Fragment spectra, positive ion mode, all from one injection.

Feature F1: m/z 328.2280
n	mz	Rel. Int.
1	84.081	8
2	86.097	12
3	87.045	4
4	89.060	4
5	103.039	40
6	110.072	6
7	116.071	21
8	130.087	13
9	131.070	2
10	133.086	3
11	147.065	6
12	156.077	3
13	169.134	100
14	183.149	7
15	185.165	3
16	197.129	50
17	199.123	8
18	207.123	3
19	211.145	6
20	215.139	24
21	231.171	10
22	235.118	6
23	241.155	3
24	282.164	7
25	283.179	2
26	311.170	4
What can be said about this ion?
Tentative composition C21H30NO2+. The call may need more than this one scan. Some main peaks are unassigned, so the spectrum may be mixed. Eluted at 3.3 min.

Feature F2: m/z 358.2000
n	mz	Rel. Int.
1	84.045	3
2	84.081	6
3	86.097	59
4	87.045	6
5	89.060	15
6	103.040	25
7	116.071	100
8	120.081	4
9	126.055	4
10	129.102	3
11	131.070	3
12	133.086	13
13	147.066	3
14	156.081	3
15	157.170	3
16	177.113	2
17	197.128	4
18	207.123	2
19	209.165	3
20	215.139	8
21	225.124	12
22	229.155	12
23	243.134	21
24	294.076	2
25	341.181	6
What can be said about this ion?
Likely formula C16H27N3O6 ([M+H]+, ion C16H28N3O6+). Eluted at 3.2 min.
Fragment ions: 243.134 C11H19N2O4+ (C5H9NO2 lost); 229.155 C11H21N2O3+ (C5H7NO3 lost); 225.124 C11H17N2O3+ (C5H11NO3 lost); 215.139 C10H19N2O3+ (C6H9NO3 lost); 133.086 C6H13O3+; 126.055 C6H8NO2+; 120.081 C8H10N+; 116.071 C5H10NO2+; 103.040 C4H7O3+; 89.060 C4H9O2+; 87.045 C4H7O2+; 86.097 C5H12N+; 84.081 C5H10N+

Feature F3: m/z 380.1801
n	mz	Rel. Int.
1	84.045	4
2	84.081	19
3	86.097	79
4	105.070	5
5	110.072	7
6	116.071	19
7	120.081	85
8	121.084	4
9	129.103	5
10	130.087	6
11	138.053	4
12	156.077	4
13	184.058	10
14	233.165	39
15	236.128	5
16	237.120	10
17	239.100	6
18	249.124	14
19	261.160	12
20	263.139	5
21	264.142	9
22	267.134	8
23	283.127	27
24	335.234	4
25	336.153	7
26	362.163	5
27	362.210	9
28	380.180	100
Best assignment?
Likely formula C16H27N3O6 ([M+Na]+, ion C16H27N3NaO6+). This ion alone may not settle the call. Eluted at 3.2 min.
Fragment ions: 380.180 precursor; 336.153 C14H23N3NaO5+ (C2H4O lost); 283.127 C11H20N2NaO5+ (C5H7NO lost); 267.134 C13H19N2O4+ (C3H8NNaO2 lost); 263.139 C14H19N2O3+ (C2H8NNaO3 lost); 261.160 C15H21N2O2+ (CH6NNaO4 lost); 249.124 C13H17N2O3+ (C3H10NNaO3 lost); 239.100 C9H16N2NaO4+ (C7H11NO2 lost); 236.128 C13H18NO3+ (C3H9N2NaO3 lost); 233.165 C14H21N2O+ (C2H6NNaO5 lost); 184.058 C6H11NNaO4+ (C10H16N2O2 lost); 156.077 C6H10N3O2+; 138.053 C5H9NNaO2+; 130.087 C6H12NO2+; 129.103 C6H13N2O+; 120.081 C8H10N+; 116.071 C5H10NO2+; 110.072 C5H8N3+; 105.070 C8H9+; 86.097 C5H12N+; 84.081 C5H10N+; 84.045 C4H6NO+

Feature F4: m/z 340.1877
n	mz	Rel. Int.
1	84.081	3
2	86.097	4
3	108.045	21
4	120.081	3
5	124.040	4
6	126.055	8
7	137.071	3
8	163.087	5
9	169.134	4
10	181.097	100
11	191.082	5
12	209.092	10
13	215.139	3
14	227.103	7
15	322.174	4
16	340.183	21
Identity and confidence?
Likely formula C16H25N3O5 ([M+H]+, ion C16H26N3O5+). Likely class: Carboxylic acids and derivatives. Eluted at 3.3 min.
Fragment ions: 227.103 C10H15N2O4+ (C6H11NO lost); 209.092 C10H13N2O3+ (C6H13NO2 lost); 191.082 C10H11N2O2+ (C6H15NO3 lost); 181.097 C9H13N2O2+ (C7H13NO3 lost); 169.134 C9H17N2O+ (C7H9NO4 lost); 163.087 C9H11N2O+ (C7H15NO4 lost); 126.055 C6H8NO2+; 124.040 C6H6NO2+; 108.045 C6H6NO+; 86.097 C5H12N+

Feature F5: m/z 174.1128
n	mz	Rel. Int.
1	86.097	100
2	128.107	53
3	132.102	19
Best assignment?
Tentatively N-acetyl-l-leucine, CC(=O)NC(CC(C)C)C(=O)O or a related isomer (C8H15NO3, [M+H]+). Likely class: Carboxylic acids and derivatives. Eluted at 3.2 min.
Possible structures for C8H15NO3 [M+H]+ (probability): N-acetyl-l-leucine, CC(=O)NC(CC(C)C)C(=O)O (0.63); N-Acetyl-allo-isoleucine, CCC(C)C(NC(C)=O)C(=O)O (0.06); N-acetyl-d-norleucine, CCCCC(NC(C)=O)C(=O)O (0.06); other (0.25)
Fragment ions: 132.102 C6H14NO2+ (C2H2O lost); 128.107 C7H14NO+ (CH2O2 lost); 86.097 C5H12N+ (C3H4O3 lost)

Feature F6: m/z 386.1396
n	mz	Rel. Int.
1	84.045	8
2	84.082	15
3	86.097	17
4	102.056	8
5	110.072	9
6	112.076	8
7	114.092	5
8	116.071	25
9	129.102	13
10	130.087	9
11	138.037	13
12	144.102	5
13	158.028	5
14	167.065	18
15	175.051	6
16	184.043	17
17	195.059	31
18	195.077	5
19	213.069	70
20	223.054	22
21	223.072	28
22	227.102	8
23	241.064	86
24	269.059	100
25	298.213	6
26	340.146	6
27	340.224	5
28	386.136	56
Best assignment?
Fragments with one fitting formula: 144.102 C7H14NO2+, 130.087 C6H12NO2+, 129.102 C6H13N2O+, 116.071 C5H10NO2+, 114.092 C6H12NO+, 112.076 C6H10NO+, 102.056 C4H8NO2+, 86.097 C5H12N+, 84.082 C5H10N+, 84.045 C4H6NO+. Eluted at 3.2 min.

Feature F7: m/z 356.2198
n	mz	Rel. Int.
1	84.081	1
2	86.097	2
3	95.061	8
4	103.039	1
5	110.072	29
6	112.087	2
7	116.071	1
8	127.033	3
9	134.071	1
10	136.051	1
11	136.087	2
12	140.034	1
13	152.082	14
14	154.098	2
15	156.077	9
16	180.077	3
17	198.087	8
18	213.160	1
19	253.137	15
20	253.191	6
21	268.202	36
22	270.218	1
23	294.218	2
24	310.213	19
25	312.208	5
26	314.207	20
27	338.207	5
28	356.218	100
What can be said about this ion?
Tentative composition C17H30N3O5+. Eluted at 3.3 min.
Possible structures for C17H29N3O5 [M+H]+ (probability): N(alpha)-acetyl-N(tele)-(1,4-dihydroxynonan-3-yl)-histidine, CCCCCC(O)C(CCO)n1cnc(CC(NC(C)=O)C(=O)O)c1 (0.41); other (0.59)
Fragment ions: 356.218 precursor; 314.207 C15H28N3O4+ (C2H2O lost); 310.213 C16H28N3O3+ (CH2O2 lost); 294.218 C16H28N3O2+ (CH2O3 lost); 268.202 C14H26N3O2+ (C3H4O3 lost); 253.191 C14H25N2O2+ (C3H5NO3 lost); 198.087 C8H12N3O3+ (C9H18O2 lost); 180.077 C8H10N3O2+ (C9H20O3 lost); 156.077 C6H10N3O2+; 154.098 C7H12N3O+; 152.082 C7H10N3O+; 136.087 C7H10N3+; 116.071 C5H10NO2+; 112.087 C5H10N3+; 110.072 C5H8N3+; 95.061 C5H7N2+; 86.097 C5H12N+

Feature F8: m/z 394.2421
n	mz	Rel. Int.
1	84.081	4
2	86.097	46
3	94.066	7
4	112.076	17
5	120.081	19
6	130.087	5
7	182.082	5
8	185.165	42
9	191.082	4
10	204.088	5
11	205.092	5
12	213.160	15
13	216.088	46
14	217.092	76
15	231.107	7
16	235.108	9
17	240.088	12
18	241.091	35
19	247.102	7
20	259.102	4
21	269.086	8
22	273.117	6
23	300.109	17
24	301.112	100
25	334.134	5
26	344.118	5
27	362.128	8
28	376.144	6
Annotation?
Fragments with one fitting formula: 120.081 C8H10N+, 112.076 C6H10NO+, 94.066 C6H8N+, 86.097 C5H12N+. Eluted at 3.3 min.

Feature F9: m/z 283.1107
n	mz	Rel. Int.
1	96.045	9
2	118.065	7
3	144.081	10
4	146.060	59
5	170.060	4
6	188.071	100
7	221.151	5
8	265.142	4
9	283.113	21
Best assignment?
Candidate ion formulas, none certain: C13H19N2O3S+ (84% of fragment height). Top candidate: [M+H]+ of C13H18N2O3S. Under C13H19N2O3S+: fragments: 188.071 C11H10NO2+, 146.060 C9H8NO+, 144.081 C10H10N+, 118.065 C8H8N+, 96.045 C5H6NO+. Eluted at 3.3 min.

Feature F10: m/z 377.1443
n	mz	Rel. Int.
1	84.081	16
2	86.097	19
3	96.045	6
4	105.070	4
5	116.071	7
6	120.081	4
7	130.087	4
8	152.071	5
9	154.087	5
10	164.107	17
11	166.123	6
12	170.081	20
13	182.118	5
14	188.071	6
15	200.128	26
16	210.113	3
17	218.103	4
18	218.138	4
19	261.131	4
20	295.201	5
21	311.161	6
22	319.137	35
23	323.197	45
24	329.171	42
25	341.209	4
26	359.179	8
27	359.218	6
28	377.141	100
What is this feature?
Fragments with one fitting formula: 166.123 C10H16NO+, 164.107 C10H14NO+, 154.087 C8H12NO2+, 152.071 C8H10NO2+, 130.087 C6H12NO2+, 120.081 C8H10N+, 116.071 C5H10NO2+, 105.070 C8H9+, 96.045 C5H6NO+, 86.097 C5H12N+, 84.081 C5H10N+. Eluted at 3.3 min.

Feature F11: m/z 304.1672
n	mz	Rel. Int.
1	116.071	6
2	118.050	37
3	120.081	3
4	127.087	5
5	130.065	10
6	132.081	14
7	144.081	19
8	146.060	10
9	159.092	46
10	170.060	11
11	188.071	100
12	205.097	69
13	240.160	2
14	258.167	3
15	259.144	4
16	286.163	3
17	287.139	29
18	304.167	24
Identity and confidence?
[M+H]+ of C16H21N3O3; probably Val-trp, CC(C)C(N)C(=O)NC(Cc1c[nH]c2ccccc12)C(=O)O or a near isomer. Likely class: Carboxylic acids and derivatives. Eluted at 3.3 min.
Possible structures for C16H21N3O3 [M+H]+ (probability): Val-trp, CC(C)C(N)C(=O)NC(Cc1c[nH]c2ccccc12)C(=O)O (0.25); tryptophylvaline, CC(C)C(NC(=O)C(N)Cc1c[nH]c2ccccc12)C(=O)O (0.09); other (0.66)
Fragment ions: 304.167 precursor; 287.139 C16H19N2O3+ (NH3 lost); 205.097 C11H13N2O2+ (C5H9NO lost); 188.071 C11H10NO2+ (C5H12N2O lost); 170.060 C11H8NO+ (C5H14N2O2 lost); 159.092 C10H11N2+ (C6H11NO3 lost); 146.060 C9H8NO+ (C7H14N2O2 lost); 144.081 C10H10N+ (C6H12N2O3 lost); 132.081 C9H10N+ (C7H12N2O3 lost); 130.065 C9H8N+ (C7H14N2O3 lost); 127.087 C6H11N2O+ (C10H11NO2 lost); 118.050 C4H8NO3+ (C12H14N2 lost); 116.071 C5H10NO2+ (C11H12N2O lost)

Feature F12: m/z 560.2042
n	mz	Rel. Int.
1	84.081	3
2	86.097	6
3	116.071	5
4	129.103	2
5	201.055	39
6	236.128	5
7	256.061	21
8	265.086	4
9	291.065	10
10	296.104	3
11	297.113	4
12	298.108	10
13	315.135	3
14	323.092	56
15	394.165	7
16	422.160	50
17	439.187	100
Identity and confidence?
Fragments with one fitting formula: 116.071 C5H10NO2+, 86.097 C5H12N+. Eluted at 3.2 min.

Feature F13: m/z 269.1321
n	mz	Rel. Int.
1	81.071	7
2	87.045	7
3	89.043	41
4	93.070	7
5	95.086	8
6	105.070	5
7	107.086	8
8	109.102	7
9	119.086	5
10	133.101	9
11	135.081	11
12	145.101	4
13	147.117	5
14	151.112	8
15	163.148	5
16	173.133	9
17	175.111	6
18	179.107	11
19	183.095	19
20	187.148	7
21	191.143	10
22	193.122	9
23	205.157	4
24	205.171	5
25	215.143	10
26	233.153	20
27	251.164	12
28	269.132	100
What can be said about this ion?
Fragments with one fitting formula: 173.133 C13H17+, 163.148 C12H19+, 151.112 C10H15O+, 147.117 C11H15+, 145.101 C11H13+, 135.081 C9H11O+, 133.101 C10H13+, 119.086 C9H11+, 109.102 C8H13+, 107.086 C8H11+, 105.070 C8H9+, 95.086 C7H11+, 93.070 C7H9+, 87.045 C4H7O2+, 81.071 C6H9+. Eluted at 3.3 min.

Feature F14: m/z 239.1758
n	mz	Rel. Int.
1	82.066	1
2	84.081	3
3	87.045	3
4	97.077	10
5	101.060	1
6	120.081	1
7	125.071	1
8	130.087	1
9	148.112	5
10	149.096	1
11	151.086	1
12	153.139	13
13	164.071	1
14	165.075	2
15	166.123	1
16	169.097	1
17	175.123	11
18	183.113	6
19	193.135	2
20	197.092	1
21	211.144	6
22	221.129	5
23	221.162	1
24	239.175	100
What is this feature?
Tentative composition C13H23N2O2+. Eluted at 3.3 min.
Fragment ions: 239.175 precursor; 211.144 C11H19N2O2+ (C2H4 lost); 193.135 C11H17N2O+ (C2H6O lost); 183.113 C9H15N2O2+ (C4H8 lost); 175.123 C11H15N2+ (C2H8O2 lost); 169.097 C8H13N2O2+ (C5H10 lost); 166.123 C10H16NO+ (C3H7NO lost); 153.139 C9H17N2+ (C4H6O2 lost); 151.086 C8H11N2O+ (C5H12O lost); 149.096 C10H13O+ (C3H10N2O lost); 148.112 C10H14N+ (C3H9NO2 lost); 130.087 C6H12NO2+ (C7H11N lost); 125.071 C6H9N2O+ (C7H14O lost); 120.081 C8H10N+ (C5H13NO2 lost); 101.060 C5H9O2+ (C8H14N2 lost); 97.077 C5H9N2+ (C8H14O2 lost); 87.045 C4H7O2+ (C9H16N2 lost); 84.081 C5H10N+ (C8H13NO2 lost); 82.066 C5H8N+ (C8H15NO2 lost)

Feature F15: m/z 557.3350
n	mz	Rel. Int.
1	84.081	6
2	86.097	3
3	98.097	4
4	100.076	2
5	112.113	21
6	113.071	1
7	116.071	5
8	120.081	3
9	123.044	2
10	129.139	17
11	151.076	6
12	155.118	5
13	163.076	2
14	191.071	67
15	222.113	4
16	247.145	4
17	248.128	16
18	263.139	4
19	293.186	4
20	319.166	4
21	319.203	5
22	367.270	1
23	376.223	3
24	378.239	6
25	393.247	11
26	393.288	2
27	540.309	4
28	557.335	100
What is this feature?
Tentative composition C30H45N4O6+. Eluted at 3.3 min.
Fragment ions: 557.335 precursor; 540.309 C30H42N3O6+ (NH3 lost); 393.247 C29H31N+•; 378.239 C20H32N3O4+ (C10H13NO2 lost); 376.223 C20H30N3O4+ (C10H15NO2 lost); 319.203 C18H27N2O3+; 319.166 C17H23N2O4+; 293.186 C16H25N2O3+; 263.139 C14H19N2O3+; 248.128 C14H18NO3+; 247.145 C14H19N2O2+; 222.113 C12H16NO3+; 191.071 C11H11O3+; 155.118 C8H15N2O+; 151.076 C9H11O2+; 129.139 C7H17N2+; 116.071 C5H10NO2+; 112.113 C7H14N+; 98.097 C6H12N+; 84.081 C5H10N+

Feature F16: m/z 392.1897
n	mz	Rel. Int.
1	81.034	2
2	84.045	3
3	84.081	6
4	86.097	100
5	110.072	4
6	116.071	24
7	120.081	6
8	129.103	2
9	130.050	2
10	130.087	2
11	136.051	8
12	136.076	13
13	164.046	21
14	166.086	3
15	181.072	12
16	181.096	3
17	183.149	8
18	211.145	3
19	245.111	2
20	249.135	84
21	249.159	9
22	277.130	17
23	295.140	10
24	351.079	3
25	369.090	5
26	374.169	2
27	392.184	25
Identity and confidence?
Fragments with one fitting formula: 136.076 C8H10NO+, 120.081 C8H10N+, 116.071 C5H10NO2+, 86.097 C5H12N+, 84.081 C5H10N+. Eluted at 3.3 min.

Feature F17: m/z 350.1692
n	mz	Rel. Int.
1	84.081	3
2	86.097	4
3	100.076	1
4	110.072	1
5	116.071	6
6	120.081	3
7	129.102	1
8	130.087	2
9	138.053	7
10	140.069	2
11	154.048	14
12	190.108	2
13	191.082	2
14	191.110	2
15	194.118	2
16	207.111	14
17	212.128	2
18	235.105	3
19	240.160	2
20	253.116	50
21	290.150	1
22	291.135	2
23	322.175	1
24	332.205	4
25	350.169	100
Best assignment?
Fragments with one fitting formula: 120.081 C8H10N+, 116.071 C5H10NO2+, 86.097 C5H12N+, 84.081 C5H10N+. Eluted at 3.2 min.

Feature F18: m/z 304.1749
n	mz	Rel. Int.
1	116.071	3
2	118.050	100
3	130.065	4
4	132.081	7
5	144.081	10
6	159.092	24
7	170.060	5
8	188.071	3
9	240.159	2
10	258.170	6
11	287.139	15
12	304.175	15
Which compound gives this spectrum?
Likely formula C14H25NO6 ([M+H]+, ion C14H26NO6+). This scan alone may not settle the call. Eluted at 3.2 min.
Fragment ions: 304.175 precursor; 258.170 C13H24NO4+ (CH2O2 lost); 144.081 C10H10N+ (C4H16O6 lost); 132.081 C9H10N+ (C5H16O6 lost); 130.065 C9H8N+ (C5H18O6 lost); 118.050 C4H8NO3+ (C10H18O3 lost)

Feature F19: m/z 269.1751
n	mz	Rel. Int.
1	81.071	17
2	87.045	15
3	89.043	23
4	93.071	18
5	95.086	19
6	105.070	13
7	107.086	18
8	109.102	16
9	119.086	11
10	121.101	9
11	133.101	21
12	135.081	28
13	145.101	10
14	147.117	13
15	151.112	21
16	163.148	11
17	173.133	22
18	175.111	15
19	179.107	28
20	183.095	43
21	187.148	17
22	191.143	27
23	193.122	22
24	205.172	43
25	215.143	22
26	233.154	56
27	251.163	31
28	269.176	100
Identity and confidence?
Likely formula C15H24O4 ([M+H]+, ion C15H25O4+). Eluted at 3.3 min.
Possible structures for C15H24O4 [M+H]+ (probability): Deoxydihydro-artemisinin, CC1CCC2C(C)C(O)OC3OC4(C)CCC1C32O4 (0.24); CC1CCC2C(C)COC3OC4(C)CCC1C32OO4 (0.07); CC1CCC2C(C)(C)OC3OC4(C)CCC1C32OO4 (0.04); other (0.65)
Fragment ions: 269.176 precursor; 233.154 C15H21O2+ (2 H2O lost); 215.143 C15H19O+ (3 H2O lost); 193.122 C12H17O2+ (C3H8O2 lost); 191.143 C13H19O+ (C2H6O3 lost); 187.148 C14H19+ (CH6O4 lost); 179.107 C11H15O2+ (C4H10O2 lost); 175.111 C12H15O+ (C3H10O3 lost); 173.133 C13H17+ (C2H8O4 lost); 163.148 C12H19+ (C3H6O4 lost); 151.112 C10H15O+ (C5H10O3 lost); 147.117 C11H15+ (C4H10O4 lost); 145.101 C11H13+ (C4H12O4 lost); 135.081 C9H11O+ (C6H14O3 lost); 133.101 C10H13+ (C5H12O4 lost); 121.101 C9H13+ (C6H12O4 lost); 119.086 C9H11+ (C6H14O4 lost); 109.102 C8H13+ (C7H12O4 lost); 107.086 C8H11+ (C7H14O4 lost); 105.070 C8H9+ (C7H16O4 lost); 95.086 C7H11+ (C8H14O4 lost); 93.071 C7H9+ (C8H16O4 lost); 87.045 C4H7O2+ (C11H18O2 lost); 81.071 C6H9+ (C9H16O4 lost)

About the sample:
Source: Mus musculus
Instrument: Q Exactive
Study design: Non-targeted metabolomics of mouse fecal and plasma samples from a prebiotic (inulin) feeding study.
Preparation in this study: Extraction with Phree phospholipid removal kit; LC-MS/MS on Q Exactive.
Treatment: inulin prebiotic
Extract: Phree phospholipid removal kit
Material: feces
Study: Plasma and Fecal Samples
